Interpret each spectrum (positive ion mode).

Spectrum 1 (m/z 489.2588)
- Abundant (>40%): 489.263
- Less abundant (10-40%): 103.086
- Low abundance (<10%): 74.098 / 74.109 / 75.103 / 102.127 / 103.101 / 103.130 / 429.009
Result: Fragments with one fitting formula: 103.086 C4H11N2O+, 102.127 C6H16N+, 74.098 C4H12N+. No confident formula. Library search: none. RT = 0.5 min

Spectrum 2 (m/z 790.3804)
- Abundant (>40%): 387.180 [C22H27O6+] / 404.207 [C22H30NO6+]
- Less abundant (10-40%): 790.378 [C44H56NO12+ (precursor)]
- Low abundance (<10%): 105.070 [C8H9+] / 121.065 / 267.121 [C14H19O5+] / 281.101 / 369.170
Result: C44H56NO12+; most likely C22H26O6 as [2M+NH4]+. No structure assigned. This ion alone may not settle the call. Estimated probability 0.76. RT = 0.5 min

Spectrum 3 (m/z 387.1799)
- Abundant (>40%): 105.071 [C8H9+] / 387.184 [C22H27O6+ (precursor)]
- Less abundant (10-40%): 121.064 [C8H9O+]
- Low abundance (<10%): 77.042 / 79.057 / 83.048 / 85.034 / 93.070 [C7H9+] / 119.052 / 267.122 [C14H19O5+]
Result: C22H27O6+; most likely C22H26O6 as [M+H]+. No structure assigned. Estimated probability 0.90. RT = 0.6 min.
Possible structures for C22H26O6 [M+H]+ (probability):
- Cc1ccc(C2OC3COC(c4ccc(C)cc4)OC3C(C(O)CO)O2)cc1, p=51%
- Cc1ccc(C2OCC(C3OC(c4ccc(C)cc4)OC3C(O)CO)O2)cc1, p=5%
- Cc1ccc(C2OCC(C(O)C(O)C3COC(c4ccc(C)cc4)O3)O2)cc1, p=4%
- other, p=40%

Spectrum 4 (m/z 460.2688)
- Abundant (>40%): 119.086 [C9H11+] / 415.211 [C24H31O6+ (C2H7N lost)] / 460.269 [C26H38NO6+ (precursor)]
- Less abundant (10-40%): 135.081 [C9H11O+]
- Low abundance (<10%): 107.087 / 129.055 / 147.065 / 281.140 [C15H21O5+] / 295.120 / 397.202
Result: Best ion formula, uncertain: C26H38NO6+. Estimated probability 0.59. RT = 0.7 min

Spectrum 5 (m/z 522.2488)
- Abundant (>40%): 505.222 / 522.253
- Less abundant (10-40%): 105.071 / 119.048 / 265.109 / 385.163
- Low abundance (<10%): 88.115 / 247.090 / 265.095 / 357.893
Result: Losses from the precursor: NH3 to 505.222. Ranked ion formulas (unconfirmed): C30H36NO7+, score 0.44; C27H40NO7S+, score 0.26. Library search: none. RT = 1.0 min

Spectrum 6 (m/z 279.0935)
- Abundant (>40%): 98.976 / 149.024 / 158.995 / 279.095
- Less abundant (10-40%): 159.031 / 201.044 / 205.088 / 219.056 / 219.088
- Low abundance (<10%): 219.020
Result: Best ion formula, uncertain: C18H16OP+. This spectrum alone may not be enough to confirm it. Much of the strong signal is not assigned to this ion. RT = 1.0 min

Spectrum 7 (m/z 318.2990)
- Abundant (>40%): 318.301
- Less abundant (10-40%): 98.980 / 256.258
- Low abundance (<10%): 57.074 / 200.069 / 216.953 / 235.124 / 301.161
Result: Best ion formula, uncertain: C18H40NO3+. A better scan would help confirm this. RT = 1.0 min

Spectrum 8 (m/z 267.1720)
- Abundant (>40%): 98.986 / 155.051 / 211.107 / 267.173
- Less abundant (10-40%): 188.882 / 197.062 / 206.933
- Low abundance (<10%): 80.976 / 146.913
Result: The ion is C12H28O4P+. A better scan would help confirm this. Much of the strong signal is not assigned to this ion. RT = 1.1 min

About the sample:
This injection: run type: standard; method: positive ion mode; material: lipid standards
Study: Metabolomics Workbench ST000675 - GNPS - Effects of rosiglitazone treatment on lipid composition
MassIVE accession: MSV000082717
